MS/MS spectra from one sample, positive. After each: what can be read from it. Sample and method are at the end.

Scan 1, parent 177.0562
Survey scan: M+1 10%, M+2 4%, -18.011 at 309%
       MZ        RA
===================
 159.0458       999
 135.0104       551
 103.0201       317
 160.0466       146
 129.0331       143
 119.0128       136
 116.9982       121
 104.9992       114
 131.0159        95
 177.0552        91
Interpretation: Probably not a sample metabolite as such: aluminium adduct ion, AlC5H12NO4+. Retention time: 22.9 min. CE 11.7.

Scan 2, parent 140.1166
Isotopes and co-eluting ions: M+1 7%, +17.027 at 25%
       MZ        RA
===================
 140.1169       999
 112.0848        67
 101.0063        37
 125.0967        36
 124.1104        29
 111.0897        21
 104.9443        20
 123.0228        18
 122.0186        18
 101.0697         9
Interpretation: Precursor loses C2H4 to 112.0848. Retention time: 23.0 min. CE 9.

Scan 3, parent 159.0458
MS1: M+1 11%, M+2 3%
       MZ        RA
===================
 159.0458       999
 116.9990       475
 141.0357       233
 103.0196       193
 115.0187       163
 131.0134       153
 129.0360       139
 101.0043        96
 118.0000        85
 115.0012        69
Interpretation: Precursor loses H2O to 141.0357, C2H4 to 131.0134, CH2O to 129.0360, C3H6 to 116.9990. Retention time: 22.8 min. CE 10.

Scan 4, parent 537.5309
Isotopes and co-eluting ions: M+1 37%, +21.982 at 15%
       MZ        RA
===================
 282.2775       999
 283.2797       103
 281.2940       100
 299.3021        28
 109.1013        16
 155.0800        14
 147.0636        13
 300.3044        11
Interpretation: Tentatively N-[2-(hexadecanoylamino)ethyl]hexadecanamide, CCCCCCCCCCCCCCCC(=O)NCCNC(=O)CCCCCCCCCCCCCCC or a related isomer (C34H68N2O2, [M+H]+). Class: Fatty Acyls. Retention time: 22.9 min. CE 41.
Annotated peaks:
282.2775 C18H36NO+
Possible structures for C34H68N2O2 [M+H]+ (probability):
N-[2-(hexadecanoylamino)ethyl]hexadecanamide, CCCCCCCCCCCCCCCC(=O)NCCNC(=O)CCCCCCCCCCCCCCC (68%)
something else (32%)

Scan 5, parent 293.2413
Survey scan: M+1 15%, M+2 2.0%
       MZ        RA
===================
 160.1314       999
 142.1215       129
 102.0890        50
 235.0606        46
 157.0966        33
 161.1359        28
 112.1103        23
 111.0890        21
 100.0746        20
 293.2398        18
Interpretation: [M+H]+ of C14H32N2O4; best candidate, uncertain: Edetol, CC(O)CN(CCN(CC(C)O)CC(C)O)CC(C)O. The call may need more than this one scan. Retention time: 22.8 min. CE 21.
Annotated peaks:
293.2398 precursor
160.1314 C8H18NO2+
142.1215 C8H16NO+
Possible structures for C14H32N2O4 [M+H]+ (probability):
Edetol, CC(O)CN(CCN(CC(C)O)CC(C)O)CC(C)O (62%)
something else (38%)

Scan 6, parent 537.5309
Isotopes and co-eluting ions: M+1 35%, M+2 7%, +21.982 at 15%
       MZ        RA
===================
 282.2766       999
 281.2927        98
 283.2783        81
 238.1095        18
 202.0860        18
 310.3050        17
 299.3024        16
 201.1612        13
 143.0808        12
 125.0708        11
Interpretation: Tentatively N-[2-(hexadecanoylamino)ethyl]hexadecanamide, CCCCCCCCCCCCCCCC(=O)NCCNC(=O)CCCCCCCCCCCCCCC or a related isomer (C34H68N2O2, [M+H]+). Class: Fatty Acyls. Retention time: 23.0 min. CE 41.
Annotated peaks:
282.2766 C18H36NO+
281.2927 C18H37N2+
Possible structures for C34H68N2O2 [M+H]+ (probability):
N-[2-(hexadecanoylamino)ethyl]hexadecanamide, CCCCCCCCCCCCCCCC(=O)NCCNC(=O)CCCCCCCCCCCCCCC (67%)
something else (33%)

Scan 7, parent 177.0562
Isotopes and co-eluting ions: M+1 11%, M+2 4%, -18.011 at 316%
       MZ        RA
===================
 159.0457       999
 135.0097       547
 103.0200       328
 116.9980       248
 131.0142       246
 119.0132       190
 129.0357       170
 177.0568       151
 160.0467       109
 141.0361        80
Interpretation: Probably not a sample metabolite as such: aluminium adduct ion, AlC5H12NO4+. Retention time: 22.7 min. CE 11.7.

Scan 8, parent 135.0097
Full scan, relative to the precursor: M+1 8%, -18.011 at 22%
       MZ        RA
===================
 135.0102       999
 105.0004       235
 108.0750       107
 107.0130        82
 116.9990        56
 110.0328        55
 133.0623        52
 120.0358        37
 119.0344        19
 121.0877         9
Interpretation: Precursor loses H2O to 116.9990, CH2O to 105.0004. Retention time: 23.0 min. CE 8.

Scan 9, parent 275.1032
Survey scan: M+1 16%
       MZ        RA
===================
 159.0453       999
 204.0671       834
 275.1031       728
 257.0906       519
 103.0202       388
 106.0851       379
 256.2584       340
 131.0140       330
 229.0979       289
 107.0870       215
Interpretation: Precursor loses CH2O2 to 229.0979. Fragments with one fitting formula: 106.0851 C4H12NO2+. Retention time: 22.8 min. CE 20.

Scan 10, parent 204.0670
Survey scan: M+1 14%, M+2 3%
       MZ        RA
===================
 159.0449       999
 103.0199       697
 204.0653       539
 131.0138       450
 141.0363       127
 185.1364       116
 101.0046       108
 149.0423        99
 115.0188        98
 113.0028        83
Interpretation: Precursor loses CH3NO to 159.0449. Retention time: 22.8 min. CE 14.

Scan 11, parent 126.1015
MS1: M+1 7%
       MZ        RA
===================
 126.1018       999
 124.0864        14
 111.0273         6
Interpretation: Best ion formula, uncertain: C6H12N3+. Retention time: 22.9 min. CE 8.

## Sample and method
Organism or sample type: Homo sapiens
Acquired on: Agilent 6550 QTOF
Run details: method: HILIC positive mode; material: follicular fluid; sample source: Follicular fluid; fertility status: Control
Data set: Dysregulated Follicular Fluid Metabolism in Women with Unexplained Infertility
